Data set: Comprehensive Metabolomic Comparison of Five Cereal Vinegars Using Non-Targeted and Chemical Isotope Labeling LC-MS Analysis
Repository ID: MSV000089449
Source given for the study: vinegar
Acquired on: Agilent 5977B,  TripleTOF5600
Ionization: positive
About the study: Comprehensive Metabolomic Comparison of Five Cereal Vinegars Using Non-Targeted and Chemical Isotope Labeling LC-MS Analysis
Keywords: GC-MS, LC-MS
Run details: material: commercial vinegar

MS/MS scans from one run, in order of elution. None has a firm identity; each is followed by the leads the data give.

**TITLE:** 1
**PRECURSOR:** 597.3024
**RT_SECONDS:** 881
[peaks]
[70.0664,17] <C4H8N+>
[86.1001,4]
[120.0826,19]
[129.0646,4]
[197.1312,5]
[226.1188,100] <C10H16N3O3+>
[229.1608,4]
[263.1433,2]
[327.0841,2]
[373.1928,10] <C24H25N2O2+>
[408.1706,4]
[420.1886,5] <C19H26N5O6+>
[579.2446,3]
-> Tentative composition C30H41N6O7+. This ion alone may not settle the call. Confidence 0.55.

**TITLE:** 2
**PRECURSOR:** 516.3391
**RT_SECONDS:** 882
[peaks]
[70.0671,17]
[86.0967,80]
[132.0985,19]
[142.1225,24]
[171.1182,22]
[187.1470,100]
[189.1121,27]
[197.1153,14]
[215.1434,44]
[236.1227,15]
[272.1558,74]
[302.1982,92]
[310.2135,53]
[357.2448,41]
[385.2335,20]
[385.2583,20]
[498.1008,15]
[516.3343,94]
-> By mass alone: 171.1182 C13H15+, 86.0967 C5H12N+. Possible markers: 86.0967 (leucine or isoleucine immonium).

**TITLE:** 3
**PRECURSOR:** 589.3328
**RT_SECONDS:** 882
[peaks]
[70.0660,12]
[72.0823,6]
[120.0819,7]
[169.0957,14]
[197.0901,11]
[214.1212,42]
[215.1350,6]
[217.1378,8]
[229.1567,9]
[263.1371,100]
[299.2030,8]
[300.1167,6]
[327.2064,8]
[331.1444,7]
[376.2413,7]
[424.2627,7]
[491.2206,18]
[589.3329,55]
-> By mass alone: 120.0819 C8H10N+, 70.0660 C4H8N+.

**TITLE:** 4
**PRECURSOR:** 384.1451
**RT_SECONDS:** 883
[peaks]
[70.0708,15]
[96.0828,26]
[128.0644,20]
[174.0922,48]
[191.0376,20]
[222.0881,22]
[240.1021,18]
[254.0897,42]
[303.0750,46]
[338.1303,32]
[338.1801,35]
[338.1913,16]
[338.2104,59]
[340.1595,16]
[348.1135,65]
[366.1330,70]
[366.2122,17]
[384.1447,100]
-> Tentative composition C22H18N5O2+.

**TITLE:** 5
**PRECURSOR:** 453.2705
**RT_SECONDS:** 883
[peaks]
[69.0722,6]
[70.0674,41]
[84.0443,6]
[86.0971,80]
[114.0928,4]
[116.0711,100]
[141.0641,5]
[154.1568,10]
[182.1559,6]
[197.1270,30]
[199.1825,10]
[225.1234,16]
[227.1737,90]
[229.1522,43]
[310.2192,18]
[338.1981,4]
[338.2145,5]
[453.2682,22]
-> By mass alone: 116.0711 C5H10NO2+, 86.0971 C5H12N+, 84.0443 C4H6NO+. Possible markers: 86.0971 (leucine or isoleucine immonium).

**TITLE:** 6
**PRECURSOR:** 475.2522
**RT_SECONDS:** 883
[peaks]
[70.0675,2]
[120.0801,2] <C8H10N+>
[144.0982,1]
[219.1109,2]
[219.1468,2]
[229.1556,10]
[241.1530,3]
[246.1234,5]
[247.1080,2] <C13H15N2O3+>
[265.1068,3]
[332.1956,11]
[360.1768,2]
[360.1973,6]
[362.1561,1]
[362.1707,1]
[378.2007,15]
[458.2095,2]
[475.2531,100] <C22H36N4NaO6+ (precursor)>
-> Tentative composition C22H36N4NaO6+. Confidence 0.51.

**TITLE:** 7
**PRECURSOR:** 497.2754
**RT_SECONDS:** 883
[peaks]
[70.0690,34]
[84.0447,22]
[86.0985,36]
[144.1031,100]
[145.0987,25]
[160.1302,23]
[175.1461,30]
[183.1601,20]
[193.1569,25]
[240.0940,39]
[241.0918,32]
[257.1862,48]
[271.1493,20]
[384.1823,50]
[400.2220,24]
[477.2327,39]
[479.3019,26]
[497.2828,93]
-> By mass alone: 144.1031 C7H14NO2+, 84.0447 C4H6NO+. Possible markers: 84.0447 (glutamate or glutamine fragment).

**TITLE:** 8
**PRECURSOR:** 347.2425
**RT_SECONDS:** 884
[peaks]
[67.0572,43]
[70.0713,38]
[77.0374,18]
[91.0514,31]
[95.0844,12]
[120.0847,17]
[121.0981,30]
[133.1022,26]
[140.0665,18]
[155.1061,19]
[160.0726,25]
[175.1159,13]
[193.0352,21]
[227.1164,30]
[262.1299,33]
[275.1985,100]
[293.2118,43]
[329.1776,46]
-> C18H35O6+; most likely C18H34O6 as [M+H]+. No structure assigned.

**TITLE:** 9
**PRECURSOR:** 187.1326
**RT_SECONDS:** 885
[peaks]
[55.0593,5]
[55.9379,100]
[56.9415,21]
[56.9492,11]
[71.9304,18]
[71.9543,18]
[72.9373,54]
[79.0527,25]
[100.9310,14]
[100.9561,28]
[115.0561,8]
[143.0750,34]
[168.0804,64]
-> Tentative composition C10H19O3+. Some main peaks are unassigned, so the spectrum may be mixed.

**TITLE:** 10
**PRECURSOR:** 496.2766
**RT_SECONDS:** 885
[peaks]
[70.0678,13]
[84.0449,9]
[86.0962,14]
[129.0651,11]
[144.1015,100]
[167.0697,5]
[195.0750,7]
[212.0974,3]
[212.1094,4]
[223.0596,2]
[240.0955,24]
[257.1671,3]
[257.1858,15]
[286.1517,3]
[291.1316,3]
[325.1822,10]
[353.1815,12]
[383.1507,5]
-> By mass alone: 86.0962 C5H12N+, 84.0449 C4H6NO+.

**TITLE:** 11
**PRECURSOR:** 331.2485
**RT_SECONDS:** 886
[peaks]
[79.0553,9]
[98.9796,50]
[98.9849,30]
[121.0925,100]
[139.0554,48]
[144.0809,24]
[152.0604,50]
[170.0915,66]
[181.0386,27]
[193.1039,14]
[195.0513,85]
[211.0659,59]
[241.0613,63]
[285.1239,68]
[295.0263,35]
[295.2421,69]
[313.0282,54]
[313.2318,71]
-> By mass alone: 144.0809 C10H10N+, 79.0553 C6H7+.

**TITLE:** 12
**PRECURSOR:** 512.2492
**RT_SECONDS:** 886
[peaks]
[131.0449,7]
[151.0741,9]
[163.0711,20]
[167.0713,100] <C9H11O3+>
[179.0660,10]
[181.0840,7]
[187.0733,9]
[193.0863,36] <C11H13O3+>
[233.1164,8] <C14H17O3+>
[291.0946,8]
[355.1535,39]
[387.1674,10] <C18H27O9+>
[387.1878,11] <C18H29NO8+•>
[405.1536,9]
[405.1884,69]
[494.2186,15] <C25H34O10+•>
[494.2687,7]
[512.2510,19] <C25H38NO10+ (precursor)>
-> Tentative composition C25H38NO10+. Confidence 0.55.

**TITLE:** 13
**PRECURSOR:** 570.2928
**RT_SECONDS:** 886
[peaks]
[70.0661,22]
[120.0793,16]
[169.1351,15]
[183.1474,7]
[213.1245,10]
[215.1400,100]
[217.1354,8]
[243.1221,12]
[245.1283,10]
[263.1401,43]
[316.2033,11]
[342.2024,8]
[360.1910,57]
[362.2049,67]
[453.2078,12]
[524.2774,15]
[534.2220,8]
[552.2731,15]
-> By mass alone: 169.1351 C9H17N2O+, 70.0661 C4H8N+. Possible markers: 70.0661 (proline immonium).

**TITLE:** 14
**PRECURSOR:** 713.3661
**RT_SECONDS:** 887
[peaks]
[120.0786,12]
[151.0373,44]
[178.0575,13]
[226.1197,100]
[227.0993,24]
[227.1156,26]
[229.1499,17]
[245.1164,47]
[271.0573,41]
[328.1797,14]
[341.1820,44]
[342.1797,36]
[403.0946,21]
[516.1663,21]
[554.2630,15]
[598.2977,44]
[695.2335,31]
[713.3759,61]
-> No annotation.

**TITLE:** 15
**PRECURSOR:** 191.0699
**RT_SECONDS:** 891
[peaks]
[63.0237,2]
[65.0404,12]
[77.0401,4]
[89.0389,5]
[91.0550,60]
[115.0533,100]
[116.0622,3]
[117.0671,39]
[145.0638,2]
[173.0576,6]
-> Composition C11H11O3+; not identified further. This ion alone may not settle the call.

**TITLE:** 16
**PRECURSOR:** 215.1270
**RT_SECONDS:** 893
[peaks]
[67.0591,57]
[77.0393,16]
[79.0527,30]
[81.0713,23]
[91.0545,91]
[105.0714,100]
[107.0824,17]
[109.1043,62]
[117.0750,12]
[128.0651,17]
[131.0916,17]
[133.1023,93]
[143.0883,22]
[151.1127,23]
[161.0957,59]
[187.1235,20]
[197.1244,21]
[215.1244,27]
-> C11H19O4+; most likely C11H18O4 as [M+H]+. No structure assigned. Some main peaks are unassigned, so the spectrum may be mixed.

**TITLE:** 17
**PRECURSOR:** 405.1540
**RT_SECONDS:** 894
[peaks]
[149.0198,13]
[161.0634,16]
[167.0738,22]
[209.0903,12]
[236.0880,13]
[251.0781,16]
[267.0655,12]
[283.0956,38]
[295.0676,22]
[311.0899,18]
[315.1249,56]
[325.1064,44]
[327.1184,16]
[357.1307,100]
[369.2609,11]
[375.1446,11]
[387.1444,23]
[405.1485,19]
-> Neutral losses: H2O to 387.1444, CH2O to 375.1446.

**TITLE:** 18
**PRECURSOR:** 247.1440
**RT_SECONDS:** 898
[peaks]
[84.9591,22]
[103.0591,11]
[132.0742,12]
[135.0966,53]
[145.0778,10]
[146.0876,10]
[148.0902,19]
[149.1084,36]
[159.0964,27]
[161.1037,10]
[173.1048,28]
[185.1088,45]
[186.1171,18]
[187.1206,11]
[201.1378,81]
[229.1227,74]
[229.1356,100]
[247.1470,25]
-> Tentative composition C14H19N2O2+.

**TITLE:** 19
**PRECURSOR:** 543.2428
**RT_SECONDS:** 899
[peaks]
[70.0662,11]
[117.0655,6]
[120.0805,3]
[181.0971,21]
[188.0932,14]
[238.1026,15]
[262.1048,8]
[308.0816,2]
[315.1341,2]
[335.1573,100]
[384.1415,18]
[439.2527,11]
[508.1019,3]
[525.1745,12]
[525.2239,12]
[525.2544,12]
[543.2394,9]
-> By mass alone: 117.0655 C4H9N2O2+, 70.0662 C4H8N+.

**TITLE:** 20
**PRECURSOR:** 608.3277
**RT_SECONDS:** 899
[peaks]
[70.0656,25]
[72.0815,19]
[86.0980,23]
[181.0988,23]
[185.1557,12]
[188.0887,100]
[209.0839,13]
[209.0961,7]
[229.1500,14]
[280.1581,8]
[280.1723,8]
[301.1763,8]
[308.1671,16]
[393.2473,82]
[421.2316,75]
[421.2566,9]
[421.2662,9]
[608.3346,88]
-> By mass alone: 72.0815 C4H10N+, 70.0656 C4H8N+. Possible markers: 70.0656 (proline immonium).

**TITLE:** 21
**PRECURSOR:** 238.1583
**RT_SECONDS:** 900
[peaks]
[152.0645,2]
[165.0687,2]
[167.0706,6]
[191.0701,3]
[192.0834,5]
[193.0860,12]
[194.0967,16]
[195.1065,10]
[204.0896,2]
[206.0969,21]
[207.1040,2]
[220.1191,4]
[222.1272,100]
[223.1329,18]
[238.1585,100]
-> Candidate ion formulas, none certain: C17H20N+ 0.83. The first would be C17H19N as [M+H]+. Under C17H20N+: peaks explained: 222.1272 C16H16N+, 194.0967 C14H12N+.

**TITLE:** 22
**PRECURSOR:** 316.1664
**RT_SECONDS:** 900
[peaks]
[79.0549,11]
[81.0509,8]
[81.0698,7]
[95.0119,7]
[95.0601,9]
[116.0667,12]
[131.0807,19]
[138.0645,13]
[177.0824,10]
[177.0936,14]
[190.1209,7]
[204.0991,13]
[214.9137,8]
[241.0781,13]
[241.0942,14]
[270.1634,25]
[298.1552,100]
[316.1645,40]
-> Tentative composition C17H22N3O3+.

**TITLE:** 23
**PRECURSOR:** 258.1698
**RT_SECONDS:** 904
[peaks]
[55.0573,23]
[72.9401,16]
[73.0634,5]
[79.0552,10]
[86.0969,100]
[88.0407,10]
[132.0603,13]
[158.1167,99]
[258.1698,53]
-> By mass alone: 88.0407 C3H6NO2+, 86.0969 C5H12N+, 79.0552 C6H7+. Possible markers: 86.0969 (leucine or isoleucine immonium).

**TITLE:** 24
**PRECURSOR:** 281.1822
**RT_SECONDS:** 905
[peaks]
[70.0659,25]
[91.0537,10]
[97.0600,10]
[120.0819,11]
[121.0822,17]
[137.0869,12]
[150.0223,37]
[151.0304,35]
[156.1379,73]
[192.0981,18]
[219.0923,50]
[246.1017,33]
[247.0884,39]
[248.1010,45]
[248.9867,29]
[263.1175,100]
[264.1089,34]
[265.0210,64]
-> By mass alone: 120.0819 C8H10N+, 70.0659 C4H8N+. Possible markers: 70.0659 (proline immonium).

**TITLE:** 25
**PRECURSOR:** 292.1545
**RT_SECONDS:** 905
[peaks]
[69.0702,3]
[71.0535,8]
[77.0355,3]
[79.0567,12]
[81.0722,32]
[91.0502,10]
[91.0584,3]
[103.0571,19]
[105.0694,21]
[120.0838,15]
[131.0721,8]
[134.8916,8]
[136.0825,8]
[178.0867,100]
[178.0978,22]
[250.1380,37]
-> C16H22NO4+; most likely C16H21NO4 as [M+H]+. No structure assigned.
